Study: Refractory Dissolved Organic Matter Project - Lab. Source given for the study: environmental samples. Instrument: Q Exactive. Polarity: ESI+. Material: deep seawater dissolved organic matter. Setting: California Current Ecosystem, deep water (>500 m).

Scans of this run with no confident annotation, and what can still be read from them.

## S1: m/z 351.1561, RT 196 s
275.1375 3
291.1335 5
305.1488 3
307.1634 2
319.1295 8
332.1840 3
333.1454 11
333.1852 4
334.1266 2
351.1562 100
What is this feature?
Likely metal adduct ion.

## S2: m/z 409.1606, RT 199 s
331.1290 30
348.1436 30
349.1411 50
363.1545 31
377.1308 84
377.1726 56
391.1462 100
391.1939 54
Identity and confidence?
Ion formula C22H26NaO6+; adduct and structure open. A better scan would help confirm this.

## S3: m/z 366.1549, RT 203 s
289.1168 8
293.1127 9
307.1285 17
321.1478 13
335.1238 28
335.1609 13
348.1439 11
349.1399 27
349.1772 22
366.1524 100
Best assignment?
Tentative composition C19H20N5O3+. A better scan would help confirm this.

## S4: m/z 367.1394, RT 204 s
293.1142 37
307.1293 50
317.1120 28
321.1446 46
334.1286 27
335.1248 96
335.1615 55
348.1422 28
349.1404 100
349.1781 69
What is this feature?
Likely metal adduct ion.

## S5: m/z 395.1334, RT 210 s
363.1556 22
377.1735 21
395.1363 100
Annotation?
Tentative composition C19H23O9+. A better scan would help confirm this.

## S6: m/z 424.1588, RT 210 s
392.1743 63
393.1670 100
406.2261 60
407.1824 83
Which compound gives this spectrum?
Tentative composition C20H26NO9+. This ion alone may not settle the call.

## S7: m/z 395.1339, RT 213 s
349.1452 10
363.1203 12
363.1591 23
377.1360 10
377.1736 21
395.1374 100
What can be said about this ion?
Tentative composition C19H23O9+. A better scan would help confirm this.

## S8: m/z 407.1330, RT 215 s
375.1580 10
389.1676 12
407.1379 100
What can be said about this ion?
Tentative composition C20H23O9+. A better scan would help confirm this.

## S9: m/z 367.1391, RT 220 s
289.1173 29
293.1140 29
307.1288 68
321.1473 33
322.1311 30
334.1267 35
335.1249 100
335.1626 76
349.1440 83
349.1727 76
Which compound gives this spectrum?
Likely metal adduct ion.

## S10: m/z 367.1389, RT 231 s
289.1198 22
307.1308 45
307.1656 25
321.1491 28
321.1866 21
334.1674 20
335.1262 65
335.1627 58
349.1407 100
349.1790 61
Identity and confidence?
Likely metal adduct ion.

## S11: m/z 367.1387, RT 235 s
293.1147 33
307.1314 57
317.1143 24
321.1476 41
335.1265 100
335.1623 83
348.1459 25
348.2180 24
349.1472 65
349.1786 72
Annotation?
Likely metal adduct ion.

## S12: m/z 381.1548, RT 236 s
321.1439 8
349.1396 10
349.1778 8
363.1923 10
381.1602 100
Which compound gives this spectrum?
Tentative composition C19H25O8+. A better scan would help confirm this.

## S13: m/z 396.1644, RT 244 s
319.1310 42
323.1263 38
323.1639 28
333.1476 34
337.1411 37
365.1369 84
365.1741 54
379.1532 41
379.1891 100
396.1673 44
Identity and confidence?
Tentative composition C19H26NO8+. This ion alone may not settle the call.

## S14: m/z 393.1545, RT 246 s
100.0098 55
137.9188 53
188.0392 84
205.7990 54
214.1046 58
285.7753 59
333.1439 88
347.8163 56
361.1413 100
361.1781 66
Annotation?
Tentative composition C20H25O8+. A better scan would help confirm this.

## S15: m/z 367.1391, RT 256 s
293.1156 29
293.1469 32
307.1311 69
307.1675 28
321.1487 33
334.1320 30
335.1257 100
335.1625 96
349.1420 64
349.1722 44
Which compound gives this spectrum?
Tentative composition C18H23O8+. A better scan would help confirm this.

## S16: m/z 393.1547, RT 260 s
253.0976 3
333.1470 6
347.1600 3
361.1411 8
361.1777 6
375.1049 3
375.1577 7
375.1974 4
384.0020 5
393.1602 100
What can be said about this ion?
Tentative composition C20H25O8+. A better scan would help confirm this.

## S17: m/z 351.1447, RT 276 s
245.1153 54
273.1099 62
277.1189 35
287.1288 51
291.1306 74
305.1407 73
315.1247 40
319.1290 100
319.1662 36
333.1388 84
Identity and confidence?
Losses from the precursor: CH2O2 + H2O to 287.1288. Formula: undetermined. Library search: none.

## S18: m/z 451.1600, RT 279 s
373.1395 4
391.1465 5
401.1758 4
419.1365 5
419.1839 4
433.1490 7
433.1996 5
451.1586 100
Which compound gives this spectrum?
Ion formula C22H27O10+; adduct and structure open. A better scan would help confirm this.

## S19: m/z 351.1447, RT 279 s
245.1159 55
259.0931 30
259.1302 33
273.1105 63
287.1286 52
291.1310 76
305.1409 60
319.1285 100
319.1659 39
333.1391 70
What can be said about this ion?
Losses from the precursor: CH2O2 + H2O to 287.1286. Formula: undetermined. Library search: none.

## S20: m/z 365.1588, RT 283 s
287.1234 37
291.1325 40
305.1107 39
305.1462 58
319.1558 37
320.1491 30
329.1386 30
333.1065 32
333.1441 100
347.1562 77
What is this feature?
Likely metal adduct ion.

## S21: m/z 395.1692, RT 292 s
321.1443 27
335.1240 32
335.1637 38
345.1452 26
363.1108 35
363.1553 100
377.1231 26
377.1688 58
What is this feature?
Ion formula C20H27O8+; adduct and structure open. A better scan would help confirm this.

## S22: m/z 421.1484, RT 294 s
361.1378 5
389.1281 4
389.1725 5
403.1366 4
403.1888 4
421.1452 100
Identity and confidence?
Ion formula C21H25O9+; adduct and structure open. A better scan would help confirm this.

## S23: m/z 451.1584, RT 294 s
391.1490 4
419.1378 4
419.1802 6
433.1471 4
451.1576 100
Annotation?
Tentative composition C22H27O10+. A better scan would help confirm this.

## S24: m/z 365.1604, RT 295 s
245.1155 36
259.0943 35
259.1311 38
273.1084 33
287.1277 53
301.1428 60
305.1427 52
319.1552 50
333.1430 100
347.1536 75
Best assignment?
Likely metal adduct ion. A better scan would help confirm this.

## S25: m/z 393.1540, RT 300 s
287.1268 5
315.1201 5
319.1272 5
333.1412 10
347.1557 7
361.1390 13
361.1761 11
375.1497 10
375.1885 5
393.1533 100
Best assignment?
Ion formula C20H25O8+; adduct and structure open. A better scan would help confirm this.

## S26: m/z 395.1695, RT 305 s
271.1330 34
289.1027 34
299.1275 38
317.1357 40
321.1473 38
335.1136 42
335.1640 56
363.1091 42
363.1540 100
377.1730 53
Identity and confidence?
Ion formula C20H27O8+; adduct and structure open. A better scan would help confirm this.

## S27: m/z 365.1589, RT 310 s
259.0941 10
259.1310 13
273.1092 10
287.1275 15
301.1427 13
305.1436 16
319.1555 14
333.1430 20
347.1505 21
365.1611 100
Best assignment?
Losses from the precursor: CH2O2 + H2O to 301.1427. Formula: undetermined. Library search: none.

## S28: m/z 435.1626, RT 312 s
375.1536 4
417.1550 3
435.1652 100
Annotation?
Tentative composition C22H27O9+. A better scan would help confirm this.

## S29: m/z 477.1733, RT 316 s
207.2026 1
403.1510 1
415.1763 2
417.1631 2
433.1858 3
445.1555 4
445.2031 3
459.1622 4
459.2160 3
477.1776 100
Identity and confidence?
Losses from the precursor: H2O to 459.1622. Formula: undetermined. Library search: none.

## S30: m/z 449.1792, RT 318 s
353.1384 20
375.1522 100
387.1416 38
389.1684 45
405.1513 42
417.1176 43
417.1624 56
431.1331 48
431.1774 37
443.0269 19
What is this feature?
Tentative composition C23H29O9+. A better scan would help confirm this.

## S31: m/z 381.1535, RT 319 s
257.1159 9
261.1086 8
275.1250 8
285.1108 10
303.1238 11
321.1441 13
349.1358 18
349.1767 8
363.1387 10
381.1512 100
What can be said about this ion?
C19H25O8+; most likely C19H24O8 as [M+H]+. No structure assigned.

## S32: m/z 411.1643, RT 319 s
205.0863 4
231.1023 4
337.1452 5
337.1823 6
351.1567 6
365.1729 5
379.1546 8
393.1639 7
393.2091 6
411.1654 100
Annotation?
Ion formula C20H27O9+; adduct and structure open. A better scan would help confirm this.

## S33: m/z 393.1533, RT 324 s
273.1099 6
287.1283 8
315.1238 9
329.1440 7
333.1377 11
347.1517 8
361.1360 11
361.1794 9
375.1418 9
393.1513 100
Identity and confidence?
Ion formula C20H25O8+; adduct and structure open. A better scan would help confirm this.

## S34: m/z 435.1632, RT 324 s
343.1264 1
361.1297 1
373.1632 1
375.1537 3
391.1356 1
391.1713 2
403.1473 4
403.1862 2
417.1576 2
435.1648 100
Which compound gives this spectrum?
Tentative composition C22H27O9+. A better scan would help confirm this.
